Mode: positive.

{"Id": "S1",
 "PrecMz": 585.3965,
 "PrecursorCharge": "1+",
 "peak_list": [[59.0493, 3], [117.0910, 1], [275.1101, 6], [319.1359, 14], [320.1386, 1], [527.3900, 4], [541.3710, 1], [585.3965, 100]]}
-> Likely CCCCCCCCCCCCCCCCCC(=O)OCCOCCOCCOCCOCCOCC(=O)O or a close isomer (C30H58O9, [M+Na]+). Estimated probability 0.75. It comes off at 8.9 min.
Assigned peaks: 585.3965 C30H58NaO9+ precursor | 541.3710 C28H54NaO8+ loss of C2H4O | 319.1359 C12H24NaO8+ | 275.1101 C10H20NaO7+ | 117.0910 C6H13O2+ | 59.0493 C3H7O+
Possible structures for C30H58O9 [M+Na]+ (probability): CCCCCCCCCCCCCCCCCC(=O)OCCOCCOCCOCCOCCOCC(=O)O 0.75 | not listed 0.25

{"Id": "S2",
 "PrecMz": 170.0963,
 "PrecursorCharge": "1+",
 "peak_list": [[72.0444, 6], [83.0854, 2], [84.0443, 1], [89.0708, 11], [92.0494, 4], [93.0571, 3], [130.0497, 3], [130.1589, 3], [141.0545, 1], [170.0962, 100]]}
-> The ion is C12H12N+. Possibly formed in the source. It comes off at 8.9 min.

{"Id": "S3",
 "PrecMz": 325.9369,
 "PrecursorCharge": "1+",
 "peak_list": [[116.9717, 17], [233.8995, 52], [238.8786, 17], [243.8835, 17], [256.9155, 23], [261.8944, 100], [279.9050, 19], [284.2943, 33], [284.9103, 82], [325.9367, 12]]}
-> Reads as inorganic or metal-containing ion. Estimated probability 0.80. It comes off at 8.9 min.

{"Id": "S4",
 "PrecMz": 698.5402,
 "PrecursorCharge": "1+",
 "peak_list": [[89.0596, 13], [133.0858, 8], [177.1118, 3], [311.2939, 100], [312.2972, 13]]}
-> Likely CCCCCCCCCCCCCCCCCC(=O)OCCOCCOCCOCCOCCOCCOCCOCCOCCO or a close isomer (C36H72O11, [M+NH4]+). Class: Fatty Acyls. Estimated probability 0.74. It comes off at 8.9 min.
Assigned peaks: 311.2939 C20H39O2+ | 133.0858 C6H13O3+ | 89.0596 C4H9O2+
Possible structures for C36H72O11 [M+NH4]+ (probability): CCCCCCCCCCCCCCCCCC(=O)OCCOCCOCCOCCOCCOCCOCCOCCOCCO 0.74 | not listed 0.26

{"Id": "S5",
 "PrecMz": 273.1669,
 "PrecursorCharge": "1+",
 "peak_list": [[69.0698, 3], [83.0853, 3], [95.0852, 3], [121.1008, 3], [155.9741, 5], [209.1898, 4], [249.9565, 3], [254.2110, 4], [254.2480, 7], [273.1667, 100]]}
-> Small ions: 121.1008 C9H13+, 95.0852 C7H11+, 83.0853 C6H11+, 69.0698 C5H9+. No formula scored well. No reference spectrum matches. It comes off at 9.0 min.

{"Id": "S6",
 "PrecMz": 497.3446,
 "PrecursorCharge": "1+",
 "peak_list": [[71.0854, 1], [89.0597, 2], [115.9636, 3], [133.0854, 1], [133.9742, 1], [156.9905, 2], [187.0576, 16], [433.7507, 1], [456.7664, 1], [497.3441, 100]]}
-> Small ions: 89.0597 C4H9O2+, 71.0854 C5H11+. Candidate ion formulas, none certain: C32H49O2S+ 0.34; C26H50NaO7+ 0.23. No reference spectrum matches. It comes off at 9.0 min.

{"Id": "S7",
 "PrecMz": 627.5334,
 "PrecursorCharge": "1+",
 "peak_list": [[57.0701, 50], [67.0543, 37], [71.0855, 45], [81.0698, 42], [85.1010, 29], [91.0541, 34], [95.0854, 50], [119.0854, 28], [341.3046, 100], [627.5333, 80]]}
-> Tentative composition C41H71O4+. Estimated probability 0.51. It comes off at 9.0 min.
Assigned peaks: 627.5333 C41H71O4+ precursor | 341.3046 C21H41O3+ | 119.0854 C9H11+ | 95.0854 C7H11+ | 91.0541 C7H7+ | 85.1010 C6H13+ | 81.0698 C6H9+ | 71.0855 C5H11+ | 67.0543 C5H7+ | 57.0701 C4H9+

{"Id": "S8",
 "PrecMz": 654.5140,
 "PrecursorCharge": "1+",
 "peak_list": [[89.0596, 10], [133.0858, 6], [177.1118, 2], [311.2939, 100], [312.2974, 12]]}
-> Likely CCCCCCCCCCCCCCCCCC(=O)OCCOCCOCCOCCOCCOCCOCCOCCO or a close isomer (C34H68O10, [M+NH4]+). Class: Fatty Acyls. Estimated probability 0.74. It comes off at 9.0 min.
Assigned peaks: 311.2939 C20H39O2+
Possible structures for C34H68O10 [M+NH4]+ (probability): CCCCCCCCCCCCCCCCCC(=O)OCCOCCOCCOCCOCCOCCOCCOCCO 0.74 | not listed 0.26

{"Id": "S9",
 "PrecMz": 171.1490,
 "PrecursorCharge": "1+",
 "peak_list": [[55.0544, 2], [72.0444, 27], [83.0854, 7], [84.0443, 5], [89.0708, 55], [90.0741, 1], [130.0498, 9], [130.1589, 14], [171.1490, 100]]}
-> Tentatively 3-Cyclohexyl-1,1-dimethylurea, CN(C)C(=O)NC1CCCCC1 (C9H18N2O, [M+H]+). Estimated probability 0.53. It comes off at 9.0 min.
Assigned peaks: 171.1490 C9H19N2O+ precursor | 89.0708 C3H9N2O+ loss of C6H10 | 84.0443 C4H6NO+ loss of C5H13N | 83.0854 C6H11+ loss of C3H8N2O | 72.0444 C3H6NO+ loss of C6H13N
Possible structures for C9H18N2O [M+H]+ (probability): 3-Cyclohexyl-1,1-dimethylurea, CN(C)C(=O)NC1CCCCC1 0.53 | not listed 0.47

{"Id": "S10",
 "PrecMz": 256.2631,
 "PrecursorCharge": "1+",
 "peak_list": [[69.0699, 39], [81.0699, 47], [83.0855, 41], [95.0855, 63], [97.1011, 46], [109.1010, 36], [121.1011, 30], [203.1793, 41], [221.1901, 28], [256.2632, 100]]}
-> Ion C16H34NO+, likely [M+H]+ of C16H33NO; structure open. Estimated probability 0.75. It comes off at 9.0 min.
Assigned peaks: 256.2632 C16H34NO+ precursor | 121.1011 C9H13+ | 109.1010 C8H13+ | 97.1011 C7H13+ | 95.0855 C7H11+ | 83.0855 C6H11+ | 81.0699 C6H9+ | 69.0699 C5H9+
Possible structures (probability): Palmitamide, CCCCCCCCCCCCCCCC(N)=O as [M+H]+ 0.30 | hexadec-9-en-2-one, CCCCCCC=CCCCCCCC(C)=O as [M+NH4]+ 0.03 | not listed 0.67

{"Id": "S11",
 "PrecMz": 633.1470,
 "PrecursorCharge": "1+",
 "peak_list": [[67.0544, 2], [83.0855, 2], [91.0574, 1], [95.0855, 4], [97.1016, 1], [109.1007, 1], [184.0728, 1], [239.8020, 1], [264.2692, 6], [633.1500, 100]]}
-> Small ions: 109.1007 C8H13+, 97.1016 C7H13+, 95.0855 C7H11+, 83.0855 C6H11+, 67.0544 C5H7+. No formula scored well. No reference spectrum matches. It comes off at 9.0 min.

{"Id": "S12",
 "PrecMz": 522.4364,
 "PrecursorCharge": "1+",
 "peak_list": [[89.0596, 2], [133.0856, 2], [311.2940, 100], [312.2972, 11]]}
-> The ion is C28H60NO7+. Some main peaks are unassigned, so the spectrum may be mixed. It comes off at 9.1 min.

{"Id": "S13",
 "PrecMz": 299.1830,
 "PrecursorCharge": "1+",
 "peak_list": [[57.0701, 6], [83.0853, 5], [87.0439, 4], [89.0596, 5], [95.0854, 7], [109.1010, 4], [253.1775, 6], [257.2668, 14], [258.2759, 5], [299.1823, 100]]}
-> Tentative composition C14H28NaO5+. A better scan would help confirm this. Estimated probability 0.65. It comes off at 9.1 min.
Assigned peaks: 299.1823 C14H28NaO5+ precursor | 253.1775 C13H26NaO3+ loss of CH2O2 | 109.1010 C8H13+ | 95.0854 C7H11+ | 89.0596 C4H9O2+ | 87.0439 C4H7O2+ | 83.0853 C6H11+ | 57.0701 C4H9+
Possible structures for C14H28O5 [M+Na]+ (probability): 2,3,14-trihydroxytetradecanoic acid, O=C(O)C(O)C(O)CCCCCCCCCCCO 0.12 | not listed 0.88

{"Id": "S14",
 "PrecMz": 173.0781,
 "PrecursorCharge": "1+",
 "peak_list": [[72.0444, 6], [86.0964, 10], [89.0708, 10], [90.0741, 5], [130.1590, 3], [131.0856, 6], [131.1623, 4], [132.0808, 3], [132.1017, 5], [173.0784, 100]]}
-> No formula scored well. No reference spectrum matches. It comes off at 9.1 min.

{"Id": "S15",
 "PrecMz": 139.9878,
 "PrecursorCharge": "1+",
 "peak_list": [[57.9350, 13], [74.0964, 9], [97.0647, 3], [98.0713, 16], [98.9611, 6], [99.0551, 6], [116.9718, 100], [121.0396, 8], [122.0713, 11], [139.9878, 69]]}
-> Reads as inorganic or metal-containing ion. A better scan would help confirm this. Estimated probability 0.78. It comes off at 9.1 min.

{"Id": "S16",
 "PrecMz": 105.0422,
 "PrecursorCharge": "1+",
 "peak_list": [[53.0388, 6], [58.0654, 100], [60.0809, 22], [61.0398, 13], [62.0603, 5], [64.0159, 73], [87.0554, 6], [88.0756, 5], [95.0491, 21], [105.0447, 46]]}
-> Small ions: 53.0388 C4H5+. No formula scored well. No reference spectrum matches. It comes off at 9.1 min.

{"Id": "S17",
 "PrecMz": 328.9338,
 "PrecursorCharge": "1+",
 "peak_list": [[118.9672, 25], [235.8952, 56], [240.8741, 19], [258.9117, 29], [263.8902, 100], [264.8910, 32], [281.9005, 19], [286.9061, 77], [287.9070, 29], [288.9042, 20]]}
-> Reads as inorganic or metal-containing ion. Estimated probability 0.80. It comes off at 9.2 min.

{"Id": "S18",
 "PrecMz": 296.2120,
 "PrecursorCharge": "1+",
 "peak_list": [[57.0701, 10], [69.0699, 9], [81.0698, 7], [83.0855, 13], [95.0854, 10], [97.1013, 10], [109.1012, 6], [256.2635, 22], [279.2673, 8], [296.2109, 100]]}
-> Small ions: 109.1012 C8H13+, 97.1013 C7H13+, 95.0854 C7H11+, 83.0855 C6H11+, 81.0698 C6H9+, 69.0699 C5H9+, 57.0701 C4H9+. No formula scored well. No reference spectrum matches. It comes off at 9.2 min.

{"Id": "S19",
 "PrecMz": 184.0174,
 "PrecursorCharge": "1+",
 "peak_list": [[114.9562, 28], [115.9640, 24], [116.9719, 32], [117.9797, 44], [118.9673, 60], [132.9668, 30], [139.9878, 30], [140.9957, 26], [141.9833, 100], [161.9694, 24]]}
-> Reads as inorganic or metal-containing ion. Estimated probability 0.80. It comes off at 9.2 min.

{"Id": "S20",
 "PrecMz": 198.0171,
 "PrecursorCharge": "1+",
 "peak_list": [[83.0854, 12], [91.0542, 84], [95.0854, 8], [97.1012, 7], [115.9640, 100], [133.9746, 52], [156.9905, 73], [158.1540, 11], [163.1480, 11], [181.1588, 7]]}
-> No formula scored well. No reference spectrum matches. It comes off at 9.2 min.

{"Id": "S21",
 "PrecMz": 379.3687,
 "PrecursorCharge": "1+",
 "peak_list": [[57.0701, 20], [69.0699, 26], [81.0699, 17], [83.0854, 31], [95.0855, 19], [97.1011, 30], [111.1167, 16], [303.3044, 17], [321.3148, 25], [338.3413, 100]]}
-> Small ions: 111.1167 C8H15+, 97.1011 C7H13+, 95.0855 C7H11+, 83.0854 C6H11+, 81.0699 C6H9+, 69.0699 C5H9+, 57.0701 C4H9+. Candidate ion formulas, none certain: C24H47N2O+ 0.35. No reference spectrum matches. It comes off at 9.2 min.

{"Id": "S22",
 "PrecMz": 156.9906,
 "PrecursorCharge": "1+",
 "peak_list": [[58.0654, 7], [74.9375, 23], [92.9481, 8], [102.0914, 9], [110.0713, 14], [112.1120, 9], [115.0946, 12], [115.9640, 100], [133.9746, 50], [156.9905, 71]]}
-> Reads as inorganic or metal-containing ion. A better scan would help confirm this. Estimated probability 0.78. It comes off at 9.3 min.

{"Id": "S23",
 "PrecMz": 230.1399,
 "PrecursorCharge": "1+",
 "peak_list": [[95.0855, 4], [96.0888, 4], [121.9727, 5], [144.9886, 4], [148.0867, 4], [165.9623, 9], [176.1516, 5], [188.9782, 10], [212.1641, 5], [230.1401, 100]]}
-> The ion is C12H16N5+. A better scan would help confirm this. It comes off at 9.3 min.

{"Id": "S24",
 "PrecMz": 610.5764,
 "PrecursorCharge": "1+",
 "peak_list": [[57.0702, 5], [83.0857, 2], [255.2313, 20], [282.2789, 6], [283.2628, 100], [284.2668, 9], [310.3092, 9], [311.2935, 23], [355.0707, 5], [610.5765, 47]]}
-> The ion is C38H76NO4+. Estimated probability 1.00. It comes off at 9.3 min.
Assigned peaks: 610.5765 C38H76NO4+ precursor | 311.2935 C20H39O2+ | 283.2628 C18H35O2+ | 282.2789 C18H36NO+ | 255.2313 C16H31O2+ | 57.0702 C4H9+
Possible structures for C38H76NO4 [M]+ (probability): bis(2-hexadecanoyloxyethyl)-dimethylazanium, CCCCCCCCCCCCCCCC(=O)OCC[N+](C)(C)CCOC(=O)CCCCCCCCCCCCCCC 0.30 | not listed 0.70

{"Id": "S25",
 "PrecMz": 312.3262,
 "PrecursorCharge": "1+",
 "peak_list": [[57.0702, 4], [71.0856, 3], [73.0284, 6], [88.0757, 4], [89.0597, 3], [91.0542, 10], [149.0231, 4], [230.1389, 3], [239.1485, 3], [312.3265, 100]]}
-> The ion is C20H42NO+. Possibly formed in the source. It comes off at 9.3 min.

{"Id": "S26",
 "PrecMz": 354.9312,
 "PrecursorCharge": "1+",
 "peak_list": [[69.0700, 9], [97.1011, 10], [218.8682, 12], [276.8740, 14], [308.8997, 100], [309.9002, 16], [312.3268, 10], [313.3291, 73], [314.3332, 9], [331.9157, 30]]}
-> Reads as inorganic or metal-containing ion. A better scan would help confirm this. Estimated probability 0.78. It comes off at 9.3 min.

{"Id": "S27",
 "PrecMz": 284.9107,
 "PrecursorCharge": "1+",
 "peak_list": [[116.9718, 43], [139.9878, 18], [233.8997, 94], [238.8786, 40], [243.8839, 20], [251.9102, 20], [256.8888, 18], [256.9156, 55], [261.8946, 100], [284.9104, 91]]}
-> Reads as inorganic or metal-containing ion. Estimated probability 0.80. It comes off at 9.3 min.

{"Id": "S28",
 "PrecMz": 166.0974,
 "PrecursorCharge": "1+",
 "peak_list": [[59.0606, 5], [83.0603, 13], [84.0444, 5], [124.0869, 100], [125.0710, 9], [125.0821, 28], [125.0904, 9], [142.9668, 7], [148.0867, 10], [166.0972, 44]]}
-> Ion C8H12N3O+, likely [M+H]+ of C8H11N3O; structure open. Estimated probability 0.89. It comes off at 9.3 min.
Assigned peaks: 166.0972 C8H12N3O+ precursor | 148.0867 C8H10N3+ loss of H2O | 125.0710 C6H9N2O+ loss of C2H3N | 124.0869 C6H10N3+ loss of C2H2O | 84.0444 C4H6NO+ loss of C4H6N2 | 83.0603 C4H7N2+ loss of C4H5NO | 59.0606 C2H7N2+
Possible structures for C8H11N3O [M+H]+ (probability): N-(2,5-dimethylpyrimidin-4-yl)acetamide, CC(=O)Nc1nc(C)ncc1C (in silico) 0.09 | CC(=O)Nc1cnc(C)nc1C (in silico) 0.04 | CC(=O)Nc1nc(C)cnc1C (in silico) 0.04 | not listed 0.83

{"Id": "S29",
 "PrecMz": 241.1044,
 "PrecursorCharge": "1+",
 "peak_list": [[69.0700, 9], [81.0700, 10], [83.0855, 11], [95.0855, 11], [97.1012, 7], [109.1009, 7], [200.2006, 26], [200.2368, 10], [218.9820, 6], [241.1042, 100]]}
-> Ion C10H18NaO5+, likely [M+Na]+ of C10H18O5; structure open. Estimated probability 0.77. It comes off at 9.4 min.
Assigned peaks: 241.1042 C10H18NaO5+ precursor | 109.1009 C8H13+ | 97.1012 C7H13+ | 95.0855 C7H11+ | 83.0855 C6H11+ | 81.0700 C6H9+ | 69.0700 C5H9+

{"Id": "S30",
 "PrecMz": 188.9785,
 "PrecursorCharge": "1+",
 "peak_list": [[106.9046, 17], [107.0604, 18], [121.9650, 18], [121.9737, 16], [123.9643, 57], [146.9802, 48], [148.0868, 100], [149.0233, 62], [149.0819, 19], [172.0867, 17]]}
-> No formula scored well. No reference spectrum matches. It comes off at 9.4 min.

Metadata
Mass spectrometer: Q Exactive
Method: C18 positive ESI Q Exactive Plus
Run type: blank
Data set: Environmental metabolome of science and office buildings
